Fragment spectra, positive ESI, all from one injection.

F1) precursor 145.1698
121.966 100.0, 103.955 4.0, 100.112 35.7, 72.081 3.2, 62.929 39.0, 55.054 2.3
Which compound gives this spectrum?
Ion C8H21N2+, likely [M+H]+ of C8H20N2; structure open. Much of the strong signal is not assigned to this ion. Observed at 9.3 min.

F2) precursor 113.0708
113.071 100.0 (C5H9N2O+ precursor), 96.081 22.4, 81.057 1.1, 79.054 1.2, 70.065 12.6 (C4H8N+ (HNCO lost)), 69.045 52.1 (C3H5N2+ (C2H4O lost)), 58.065 1.3
Identity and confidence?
[M+H]+ of C5H8N2O, probably OCCn1ccnc1. Class: Azoles. Observed at 9.3 min.
Ranked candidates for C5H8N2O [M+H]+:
- OCCn1ccnc1: 75%
- none of these: 25%

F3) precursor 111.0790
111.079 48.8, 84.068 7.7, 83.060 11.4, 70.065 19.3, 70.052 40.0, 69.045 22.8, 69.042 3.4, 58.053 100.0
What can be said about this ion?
Low-mass fragments fit 83.060 C4H7N2+, 70.065 C4H8N+, 69.045 C3H5N2+. Commonly read as 70.065 (proline immonium), though other structures fit. Observed at 9.3 min.

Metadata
Source: Mus musculus
Mass spectrometer: Q Exactive
Material: ileum
Genotype: Baat knockout
Extract: 70% methanol
Data set: BAAT knockout mouse metabolome
Repository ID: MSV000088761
